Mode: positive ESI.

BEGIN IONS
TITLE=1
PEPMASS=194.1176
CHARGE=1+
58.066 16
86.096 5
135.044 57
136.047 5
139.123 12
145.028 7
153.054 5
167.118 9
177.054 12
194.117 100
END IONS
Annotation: Ion C11H16NO2+, likely [M+H]+ of C11H15NO2; structure open. Retention 1.4 min.
Peak formulas, by exact mass: m/z 194.117 C11H16NO2+ (precursor); m/z 135.044 C8H7O2+; m/z 86.096 C5H12N+; m/z 58.066 C3H8N+

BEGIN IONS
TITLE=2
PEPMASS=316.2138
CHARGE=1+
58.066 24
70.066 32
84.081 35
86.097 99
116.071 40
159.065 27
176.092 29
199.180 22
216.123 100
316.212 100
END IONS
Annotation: Best ion formula, uncertain: C16H30NO5+. This scan alone may not settle the call. Retention 1.4 min.
Chance of each structure for C16H29NO5 [M+H]+: COC(=O)CCC(=O)OCCN1C(C)(C)CC(O)CC1(C)C: 24%; C=C(CC(=O)OC)OOCCN1C(C)(C)CC(O)CC1(C)C: 17%; COC(=O)CCC(=O)OCCN1C(C)(C)CCC(O)C1(C)C: 5%; not listed: 54%
Peak formulas, by exact mass: m/z 316.212 C16H30NO5+ (precursor); m/z 216.123 C10H18NO4+; m/z 176.092 C7H14NO4+; m/z 159.065 C7H11O4+; m/z 116.071 C5H10NO2+; m/z 86.097 C5H12N+; m/z 84.081 C5H10N+; m/z 70.066 C4H8N+; m/z 58.066 C3H8N+

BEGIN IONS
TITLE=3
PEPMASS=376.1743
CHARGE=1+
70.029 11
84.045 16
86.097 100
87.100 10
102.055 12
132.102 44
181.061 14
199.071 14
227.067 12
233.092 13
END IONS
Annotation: [M+H]+ of C15H25N3O8; a weak lead is Glu-Asp-Ile, CCC(C)C(NC(=O)C(CC(=O)O)NC(=O)C(N)CCC(=O)O)C(=O)O or something close to it. Retention 1.5 min.
Chance of each structure for C15H25N3O8 [M+H]+: Glu-Asp-Ile, CCC(C)C(NC(=O)C(CC(=O)O)NC(=O)C(N)CCC(=O)O)C(=O)O: 27%; Glu-Asp-Leu, CC(C)CC(NC(=O)C(CC(=O)O)NC(=O)C(N)CCC(=O)O)C(=O)O: 8%; not listed: 65%
Peak formulas, by exact mass: m/z 233.092 C12H13N2O3+; m/z 227.067 C9H11N2O5+; m/z 199.071 C8H11N2O4+; m/z 181.061 C8H9N2O3+; m/z 132.102 C6H14NO2+; m/z 102.055 C4H8NO2+; m/z 86.097 C5H12N+; m/z 84.045 C4H6NO+; m/z 70.029 C3H4NO+

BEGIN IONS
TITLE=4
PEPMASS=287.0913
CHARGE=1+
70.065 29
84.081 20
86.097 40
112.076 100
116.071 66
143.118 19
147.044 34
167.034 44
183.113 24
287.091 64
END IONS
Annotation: By mass alone: 116.071 C5H10NO2+, 86.097 C5H12N+, 84.081 C5H10N+, 70.065 C4H8N+. Commonly read as 86.097 (leucine or isoleucine immonium), 84.081 (lysine or pipecolate immonium), 70.065 (proline immonium), though other structures fit. Retention 1.5 min.

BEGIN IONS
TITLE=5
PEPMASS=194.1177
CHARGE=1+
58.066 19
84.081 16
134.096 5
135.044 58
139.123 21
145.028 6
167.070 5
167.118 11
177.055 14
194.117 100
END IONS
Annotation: Ion C11H16NO2+, likely [M+H]+ of C11H15NO2; structure open. Retention 1.6 min.
Peak formulas, by exact mass: m/z 194.117 C11H16NO2+ (precursor); m/z 135.044 C8H7O2+; m/z 134.096 C9H12N+; m/z 84.081 C5H10N+; m/z 58.066 C3H8N+

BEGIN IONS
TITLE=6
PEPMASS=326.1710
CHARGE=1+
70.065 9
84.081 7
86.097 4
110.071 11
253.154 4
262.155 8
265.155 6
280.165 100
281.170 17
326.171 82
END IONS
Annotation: Ion C15H24N3O5+, likely [M+H]+ of C15H23N3O5; structure open. Class: Carboxylic acids and derivatives. Retention 1.7 min.
Chance of each structure for C15H23N3O5 [M+H]+: O=C(O)CCCCCCCC(=O)NC(Cc1cnc[nH]1)C(=O)O (in silico): 20%; not listed: 80%
Peak formulas, by exact mass: m/z 326.171 C15H24N3O5+ (precursor); m/z 280.165 C14H22N3O3+; m/z 265.155 C14H21N2O3+; m/z 262.155 C14H20N3O2+; m/z 253.154 C13H21N2O3+; m/z 110.071 C5H8N3+; m/z 86.097 C5H12N+; m/z 84.081 C5H10N+; m/z 70.065 C4H8N+

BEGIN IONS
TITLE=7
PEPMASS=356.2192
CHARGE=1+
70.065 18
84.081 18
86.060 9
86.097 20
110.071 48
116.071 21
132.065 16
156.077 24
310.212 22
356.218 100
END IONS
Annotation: Ion C17H30N3O5+, likely [M+H]+ of C17H29N3O5; structure open. This scan alone may not settle the call. Retention 1.7 min.
Peak formulas, by exact mass: m/z 356.218 C17H30N3O5+ (precursor); m/z 310.212 C16H28N3O3+; m/z 156.077 C6H10N3O2+; m/z 132.065 C5H10NO3+; m/z 116.071 C5H10NO2+; m/z 110.071 C5H8N3+; m/z 86.097 C5H12N+; m/z 86.060 C4H8NO+; m/z 84.081 C5H10N+; m/z 70.065 C4H8N+

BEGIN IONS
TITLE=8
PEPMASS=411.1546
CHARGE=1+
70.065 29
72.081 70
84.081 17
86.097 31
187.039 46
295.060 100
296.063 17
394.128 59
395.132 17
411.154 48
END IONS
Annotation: Neutral losses: NH3 to 394.128. Ranked ion formulas (unconfirmed): C22H23N2O6+ (88% of fragment height); C14H27N4O8S+ (91% of fragment height). Under C22H23N2O6+: peaks explained: 394.128 C22H20NO6+, 295.060 C17H11O5+, 187.039 C11H7O3+, 86.097 C5H12N+, 84.081 C5H10N+, 72.081 C4H10N+, 70.065 C4H8N+. Retention 1.8 min.

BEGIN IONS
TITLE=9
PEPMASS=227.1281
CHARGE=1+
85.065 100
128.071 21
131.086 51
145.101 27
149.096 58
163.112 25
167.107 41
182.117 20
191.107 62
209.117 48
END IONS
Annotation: [M+H]+ of C12H18O4, probably 12-hydroxyjasmonic acid, O=C(O)CC1CCC(=O)C1CC=CCCO. Retention 1.8 min.
Chance of each structure for C12H18O4 [M+H]+: 12-hydroxyjasmonic acid, O=C(O)CC1CCC(=O)C1CC=CCCO: 85%; 5-[2-(5-acetyloxolan-2-yl)ethyl]oxolan-2-one, CC(=O)C1CCC(CCC2CCC(=O)O2)O1: 3%; not listed: 12%
Peak formulas, by exact mass: m/z 209.117 C12H17O3+; m/z 191.107 C12H15O2+; m/z 167.107 C10H15O2+ from *C1CCC(=O)C1CC=CCCO; m/z 163.112 C11H15O+; m/z 149.096 C10H13O+; m/z 145.101 C11H13+; m/z 131.086 C10H11+; m/z 85.065 C5H9O+ from *CC=CCCO

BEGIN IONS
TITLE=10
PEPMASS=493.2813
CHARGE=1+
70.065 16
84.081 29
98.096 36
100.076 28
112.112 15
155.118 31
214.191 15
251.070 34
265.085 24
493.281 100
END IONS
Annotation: [M+H]+ of C28H36N4O4; a weak lead is O=C1C2c3cc(ccc3OC2c2ccc(O)cc2)C2CC(O)=NCCCN1CCCCNCCCN2 or something close to it. Retention 2.0 min.
Chance of each structure for C28H36N4O4 [M+H]+: O=C1C2c3cc(ccc3OC2c2ccc(O)cc2)C2CC(O)=NCCCN1CCCCNCCCN2: 37%; O=C1CC2NCCCNCCCCN(CCCN1)C(=O)C=Cc1ccc(O)c(c1)Oc1ccc2cc1: 6%; O=C1CC2NCCCCNCCCN(CCCN1)C(=O)C1c3cc2ccc3OC1c1ccc(O)cc1: 4%; O=C1CC2NCCCNCCCCN(CCCN1)C(=O)C1c3c(cccc32)OC1c1ccc(O)cc1: 4%; not listed: 49%
Peak formulas, by exact mass: m/z 493.281 C28H37N4O4+ (precursor); m/z 265.085 C17H13O3+; m/z 251.070 C16H11O3+; m/z 214.191 C11H24N3O+; m/z 155.118 C8H15N2O+; m/z 112.112 C7H14N+; m/z 100.076 C5H10NO+; m/z 98.096 C6H12N+; m/z 84.081 C5H10N+; m/z 70.065 C4H8N+

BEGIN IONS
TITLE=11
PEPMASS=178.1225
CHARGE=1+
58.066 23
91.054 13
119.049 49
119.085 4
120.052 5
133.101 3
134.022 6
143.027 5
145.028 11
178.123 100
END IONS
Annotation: Ion formula C11H16NO+; adduct and structure open. This scan alone may not settle the call. Retention 2.0 min.
Chance of each structure for C11H16NO [M]+: (3-formylphenyl)methyl-trimethylazanium, C[N+](C)(C)Cc1cccc(C=O)c1: 7%; (2-formylphenyl)methyl-trimethylazanium, C[N+](C)(C)Cc1ccccc1C=O: 4%; not listed: 89%
Peak formulas, by exact mass: m/z 178.123 C11H16NO+ (precursor); m/z 133.101 C10H13+; m/z 119.085 C9H11+; m/z 119.049 C8H7O+; m/z 91.054 C7H7+; m/z 58.066 C3H8N+

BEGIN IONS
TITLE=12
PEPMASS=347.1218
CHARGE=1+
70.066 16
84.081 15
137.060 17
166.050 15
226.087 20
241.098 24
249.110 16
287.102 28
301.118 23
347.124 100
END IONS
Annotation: Best ion formula, uncertain: C17H19N2O6+. This scan alone may not settle the call. Retention 2.2 min.
Peak formulas, by exact mass: m/z 347.124 C17H19N2O6+ (precursor); m/z 301.118 C16H17N2O4+; m/z 287.102 C15H15N2O4+; m/z 241.098 C14H13N2O2+; m/z 226.087 C14H12NO2+; m/z 166.050 C8H8NO3+; m/z 137.060 C8H9O2+; m/z 84.081 C5H10N+; m/z 70.066 C4H8N+

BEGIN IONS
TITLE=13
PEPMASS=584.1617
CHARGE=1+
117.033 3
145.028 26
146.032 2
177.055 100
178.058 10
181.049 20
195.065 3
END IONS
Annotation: Best ion formula, uncertain: C25H30NO15+. Retention 2.2 min.
Chance of each structure for C25H26O15 [M+NH4]+: COc1cc(C=CC(=O)OC(C(=O)O)C(O)C(O)C(OC(=O)c2cc(OC)c(O)c(OC)c2)C(=O)O)ccc1O (in silico): 9%; COc1cc(C=CC(=O)OC(C(O)C(=O)O)C(O)C(OC(=O)c2cc(OC)c(O)c(OC)c2)C(=O)O)ccc1O (in silico): 4%; not listed: 87%
Peak formulas, by exact mass: m/z 181.049 C9H9O4+; m/z 177.055 C10H9O3+; m/z 145.028 C9H5O2+

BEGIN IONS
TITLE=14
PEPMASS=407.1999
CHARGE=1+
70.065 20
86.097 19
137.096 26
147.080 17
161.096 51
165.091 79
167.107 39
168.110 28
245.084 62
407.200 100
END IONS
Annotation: By mass alone: 86.097 C5H12N+, 70.065 C4H8N+. Commonly read as 86.097 (leucine or isoleucine immonium), 70.065 (proline immonium), though other structures fit. Ranked ion formulas (unconfirmed): C21H31N2O4S+ (94% of fragment height). Retention 2.3 min.

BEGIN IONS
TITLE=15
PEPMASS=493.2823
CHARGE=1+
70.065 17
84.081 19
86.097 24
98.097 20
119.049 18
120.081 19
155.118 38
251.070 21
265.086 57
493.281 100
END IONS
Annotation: [M+H]+ of C28H36N4O4; a weak lead is O=C1C2c3cc(ccc3OC2c2ccc(O)cc2)C2CC(O)=NCCCN1CCCCNCCCN2 or something close to it. Retention 2.3 min.
Chance of each structure for C28H36N4O4 [M+H]+: O=C1C2c3cc(ccc3OC2c2ccc(O)cc2)C2CC(O)=NCCCN1CCCCNCCCN2: 37%; O=C1CC2NCCCCNCCCN(CCCN1)C(=O)C1c3cc2ccc3OC1c1ccc(O)cc1: 8%; O=C1CC2NCCCNCCCCN(CCCN1)C(=O)C=Cc1ccc(O)c(c1)Oc1ccc2cc1: 8%; O=C1CC2NCCCNCCCCN(CCCN1)C(=O)C1c3c(cccc32)OC1c1ccc(O)cc1: 6%; not listed: 41%
Peak formulas, by exact mass: m/z 493.281 C28H37N4O4+ (precursor); m/z 265.086 C17H13O3+; m/z 251.070 C16H11O3+; m/z 155.118 C8H15N2O+; m/z 120.081 C8H10N+; m/z 119.049 C8H7O+; m/z 98.097 C6H12N+; m/z 86.097 C5H12N+; m/z 84.081 C5H10N+; m/z 70.065 C4H8N+

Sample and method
Organism or sample type: Mus musculus
Instrument: Q Exactive
Preparation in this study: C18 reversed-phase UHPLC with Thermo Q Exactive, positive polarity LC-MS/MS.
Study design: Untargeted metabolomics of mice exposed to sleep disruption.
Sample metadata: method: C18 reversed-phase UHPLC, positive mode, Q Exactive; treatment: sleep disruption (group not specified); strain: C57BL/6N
Data set: ONR MouseStudy
